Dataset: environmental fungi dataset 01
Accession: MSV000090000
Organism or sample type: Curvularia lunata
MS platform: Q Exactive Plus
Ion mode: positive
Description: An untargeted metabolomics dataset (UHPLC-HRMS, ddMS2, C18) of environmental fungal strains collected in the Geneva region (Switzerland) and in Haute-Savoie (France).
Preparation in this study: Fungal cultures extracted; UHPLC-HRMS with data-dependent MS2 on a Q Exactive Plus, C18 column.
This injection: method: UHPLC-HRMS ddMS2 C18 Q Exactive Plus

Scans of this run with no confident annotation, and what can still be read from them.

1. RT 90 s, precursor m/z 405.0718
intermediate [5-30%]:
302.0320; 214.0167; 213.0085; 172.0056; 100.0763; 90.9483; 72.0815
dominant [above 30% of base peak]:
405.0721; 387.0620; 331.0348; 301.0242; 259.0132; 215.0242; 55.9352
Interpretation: Fragments with one fitting formula: 100.0763 C5H10NO+.

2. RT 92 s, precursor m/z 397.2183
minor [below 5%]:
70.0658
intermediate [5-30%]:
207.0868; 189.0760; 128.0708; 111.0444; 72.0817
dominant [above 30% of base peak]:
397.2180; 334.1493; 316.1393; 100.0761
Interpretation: Fragments with one fitting formula: 128.0708 C6H10NO2+, 111.0444 C6H7O2+, 100.0761 C5H10NO+.

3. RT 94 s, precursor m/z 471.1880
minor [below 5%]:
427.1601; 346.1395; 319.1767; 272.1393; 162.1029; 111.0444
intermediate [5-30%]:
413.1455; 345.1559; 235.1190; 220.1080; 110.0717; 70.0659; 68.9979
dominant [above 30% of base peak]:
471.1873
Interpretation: Fragments with one fitting formula: 162.1029 C9H12N3+, 111.0444 C6H7O2+, 110.0717 C5H8N3+. Often a marker: 110.0717 (histidine immonium); isomers are possible.

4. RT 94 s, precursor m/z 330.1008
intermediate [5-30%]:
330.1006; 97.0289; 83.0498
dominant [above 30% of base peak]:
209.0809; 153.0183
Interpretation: Fragments with one fitting formula: 153.0183 C7H5O4+, 97.0289 C5H5O2+.

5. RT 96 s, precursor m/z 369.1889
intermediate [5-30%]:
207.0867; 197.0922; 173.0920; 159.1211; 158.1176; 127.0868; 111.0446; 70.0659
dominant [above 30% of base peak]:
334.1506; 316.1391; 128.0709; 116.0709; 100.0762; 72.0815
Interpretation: Fragments with one fitting formula: 173.0920 C7H13N2O3+, 158.1176 C8H16NO2+, 128.0709 C6H10NO2+, 127.0868 C6H11N2O+, 116.0709 C5H10NO2+, 111.0446 C6H7O2+, 100.0762 C5H10NO+.

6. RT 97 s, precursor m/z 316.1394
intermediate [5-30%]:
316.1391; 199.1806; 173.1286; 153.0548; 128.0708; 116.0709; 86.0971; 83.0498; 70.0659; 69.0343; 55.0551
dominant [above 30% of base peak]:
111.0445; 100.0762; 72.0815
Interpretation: Fragments with one fitting formula: 173.1286 C8H17N2O2+, 153.0548 C8H9O3+, 128.0708 C6H10NO2+, 116.0709 C5H10NO2+, 111.0445 C6H7O2+, 100.0762 C5H10NO+.

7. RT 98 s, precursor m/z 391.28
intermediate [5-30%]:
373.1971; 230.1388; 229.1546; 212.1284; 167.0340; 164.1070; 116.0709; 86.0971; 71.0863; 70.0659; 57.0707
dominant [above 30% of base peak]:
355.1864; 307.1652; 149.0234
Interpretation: Fragments with one fitting formula: 164.1070 C10H14NO+, 116.0709 C5H10NO2+, 86.0971 C5H12N+.

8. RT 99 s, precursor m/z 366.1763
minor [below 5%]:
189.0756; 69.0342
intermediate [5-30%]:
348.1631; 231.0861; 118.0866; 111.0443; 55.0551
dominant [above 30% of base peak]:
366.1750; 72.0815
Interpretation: Fragments with one fitting formula: 118.0866 C5H12NO2+, 111.0443 C6H7O2+.

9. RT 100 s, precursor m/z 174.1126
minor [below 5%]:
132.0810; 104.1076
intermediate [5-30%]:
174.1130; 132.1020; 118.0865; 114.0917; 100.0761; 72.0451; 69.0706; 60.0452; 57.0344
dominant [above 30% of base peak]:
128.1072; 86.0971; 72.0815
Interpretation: Fragments with one fitting formula: 132.1020 C6H14NO2+, 128.1072 C7H14NO+, 118.0865 C5H12NO2+, 114.0917 C6H12NO+, 100.0761 C5H10NO+, 86.0971 C5H12N+. Often a marker: 86.0971 (leucine or isoleucine immonium); isomers are possible.

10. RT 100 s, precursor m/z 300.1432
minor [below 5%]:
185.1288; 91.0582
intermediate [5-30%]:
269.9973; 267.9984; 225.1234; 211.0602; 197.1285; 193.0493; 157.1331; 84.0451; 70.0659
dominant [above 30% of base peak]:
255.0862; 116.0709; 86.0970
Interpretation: Fragments with one fitting formula: 116.0709 C5H10NO2+, 86.0970 C5H12N+. Often a marker: 86.0970 (leucine or isoleucine immonium); isomers are possible.

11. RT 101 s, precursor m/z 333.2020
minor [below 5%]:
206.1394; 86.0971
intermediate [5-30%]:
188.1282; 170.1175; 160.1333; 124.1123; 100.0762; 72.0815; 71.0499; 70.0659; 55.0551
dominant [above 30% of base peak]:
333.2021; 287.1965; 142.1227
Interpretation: Fragments with one fitting formula: 170.1175 C9H16NO2+, 160.1333 C8H18NO2+, 142.1227 C8H16NO+, 124.1123 C8H14N+, 100.0762 C5H10NO+.

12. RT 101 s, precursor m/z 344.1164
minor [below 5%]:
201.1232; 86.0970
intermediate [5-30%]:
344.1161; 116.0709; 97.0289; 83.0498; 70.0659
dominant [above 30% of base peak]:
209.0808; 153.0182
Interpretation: Fragments with one fitting formula: 153.0182 C7H5O4+, 116.0709 C5H10NO2+, 97.0289 C5H5O2+, 83.0498 C5H7O+.

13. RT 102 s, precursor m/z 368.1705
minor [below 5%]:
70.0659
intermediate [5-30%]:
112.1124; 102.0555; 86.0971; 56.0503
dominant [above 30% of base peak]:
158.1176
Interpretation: Fragments with one fitting formula: 158.1176 C8H16NO2+, 112.1124 C7H14N+, 102.0555 C4H8NO2+.

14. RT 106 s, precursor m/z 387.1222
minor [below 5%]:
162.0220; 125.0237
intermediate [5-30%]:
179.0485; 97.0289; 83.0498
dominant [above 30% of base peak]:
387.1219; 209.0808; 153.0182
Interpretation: Fragments with one fitting formula: 153.0182 C7H5O4+, 97.0289 C5H5O2+.

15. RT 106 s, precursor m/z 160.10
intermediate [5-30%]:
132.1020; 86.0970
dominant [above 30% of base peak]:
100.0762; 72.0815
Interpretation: No annotation.

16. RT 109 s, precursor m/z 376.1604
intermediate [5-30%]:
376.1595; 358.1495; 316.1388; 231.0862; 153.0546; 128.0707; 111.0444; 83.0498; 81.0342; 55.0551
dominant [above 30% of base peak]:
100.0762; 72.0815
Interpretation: Fragments with one fitting formula: 153.0546 C8H9O3+, 128.0707 C6H10NO2+, 111.0444 C6H7O2+, 100.0762 C5H10NO+.

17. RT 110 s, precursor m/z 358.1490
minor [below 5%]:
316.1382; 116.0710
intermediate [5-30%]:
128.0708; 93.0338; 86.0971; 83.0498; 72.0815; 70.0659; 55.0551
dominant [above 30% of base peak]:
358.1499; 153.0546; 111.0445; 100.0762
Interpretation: Fragments with one fitting formula: 153.0546 C8H9O3+, 128.0708 C6H10NO2+, 111.0445 C6H7O2+, 100.0762 C5H10NO+, 93.0338 C6H5O+, 86.0971 C5H12N+.

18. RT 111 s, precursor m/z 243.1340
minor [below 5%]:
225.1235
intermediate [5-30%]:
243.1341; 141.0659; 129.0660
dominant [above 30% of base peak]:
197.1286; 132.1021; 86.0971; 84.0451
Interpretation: Fragments with one fitting formula: 141.0659 C6H9N2O2+, 132.1021 C6H14NO2+, 129.0660 C5H9N2O2+.

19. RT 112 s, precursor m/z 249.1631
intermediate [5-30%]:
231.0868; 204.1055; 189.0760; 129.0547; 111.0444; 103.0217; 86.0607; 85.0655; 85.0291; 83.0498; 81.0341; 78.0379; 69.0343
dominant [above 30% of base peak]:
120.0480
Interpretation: Fragments with one fitting formula: 86.0607 C4H8NO+.

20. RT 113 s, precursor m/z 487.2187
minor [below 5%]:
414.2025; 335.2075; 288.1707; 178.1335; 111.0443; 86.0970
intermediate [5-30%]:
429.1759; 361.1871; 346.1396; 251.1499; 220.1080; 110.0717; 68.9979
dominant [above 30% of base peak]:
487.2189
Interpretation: Fragments with one fitting formula: 111.0443 C6H7O2+, 110.0717 C5H8N3+, 86.0970 C5H12N+. Often a marker: 110.0717 (histidine immonium), 86.0970 (leucine or isoleucine immonium); isomers are possible.

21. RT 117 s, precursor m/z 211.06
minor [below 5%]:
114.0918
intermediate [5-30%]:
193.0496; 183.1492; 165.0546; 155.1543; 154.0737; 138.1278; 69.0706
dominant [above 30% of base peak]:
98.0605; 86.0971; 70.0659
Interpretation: No confident match or formula.

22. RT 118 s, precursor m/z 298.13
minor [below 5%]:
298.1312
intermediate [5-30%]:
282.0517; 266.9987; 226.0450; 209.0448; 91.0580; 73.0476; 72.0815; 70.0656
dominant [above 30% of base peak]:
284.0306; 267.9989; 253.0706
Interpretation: Tentative composition C14H21N2O3S+. The selected precursor is its M+1 isotope peak.

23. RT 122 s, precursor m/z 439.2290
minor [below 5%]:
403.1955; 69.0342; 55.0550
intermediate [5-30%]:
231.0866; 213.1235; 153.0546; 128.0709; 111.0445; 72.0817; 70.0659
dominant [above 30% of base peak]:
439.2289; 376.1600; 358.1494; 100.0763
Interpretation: Fragments with one fitting formula: 153.0546 C8H9O3+, 128.0709 C6H10NO2+, 111.0445 C6H7O2+, 100.0763 C5H10NO+.

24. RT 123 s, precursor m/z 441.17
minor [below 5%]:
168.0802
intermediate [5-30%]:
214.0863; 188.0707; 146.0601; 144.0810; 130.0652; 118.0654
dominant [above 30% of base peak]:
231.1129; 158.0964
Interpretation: Fragments with one fitting formula: 158.0964 C11H12N+, 144.0810 C10H10N+, 130.0652 C9H8N+, 118.0654 C8H8N+. Often a marker: 130.0652 (indole methylene); isomers are possible.

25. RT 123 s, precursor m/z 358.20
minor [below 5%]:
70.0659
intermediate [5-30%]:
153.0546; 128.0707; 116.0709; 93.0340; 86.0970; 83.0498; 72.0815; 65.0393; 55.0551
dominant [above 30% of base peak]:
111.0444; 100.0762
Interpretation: Fragments with one fitting formula: 153.0546 C8H9O3+, 128.0707 C6H10NO2+, 116.0709 C5H10NO2+, 111.0444 C6H7O2+, 100.0762 C5H10NO+, 93.0340 C6H5O+, 86.0970 C5H12N+, 83.0498 C5H7O+.

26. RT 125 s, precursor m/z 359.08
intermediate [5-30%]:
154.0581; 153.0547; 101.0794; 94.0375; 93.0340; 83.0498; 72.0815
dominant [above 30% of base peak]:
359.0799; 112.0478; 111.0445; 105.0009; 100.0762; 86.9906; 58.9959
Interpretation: Fragments with one fitting formula: 153.0547 C8H9O3+, 111.0445 C6H7O2+, 100.0762 C5H10NO+, 93.0340 C6H5O+.

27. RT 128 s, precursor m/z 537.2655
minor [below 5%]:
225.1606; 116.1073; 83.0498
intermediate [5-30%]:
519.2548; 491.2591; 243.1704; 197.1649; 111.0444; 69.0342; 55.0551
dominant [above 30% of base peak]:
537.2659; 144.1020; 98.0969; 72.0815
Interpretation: Fragments with one fitting formula: 144.1020 C7H14NO2+, 116.1073 C6H14NO+, 111.0444 C6H7O2+, 98.0969 C6H12N+, 83.0498 C5H7O+.

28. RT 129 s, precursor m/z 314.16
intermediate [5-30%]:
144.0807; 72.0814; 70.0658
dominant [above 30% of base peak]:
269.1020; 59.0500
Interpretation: Not annotated.

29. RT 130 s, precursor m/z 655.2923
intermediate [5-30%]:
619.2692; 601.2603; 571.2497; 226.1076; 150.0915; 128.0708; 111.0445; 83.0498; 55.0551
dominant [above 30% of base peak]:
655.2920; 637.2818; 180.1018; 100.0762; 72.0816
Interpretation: Fragments with one fitting formula: 150.0915 C9H12NO+, 128.0708 C6H10NO2+, 111.0445 C6H7O2+, 100.0762 C5H10NO+, 83.0498 C5H7O+.
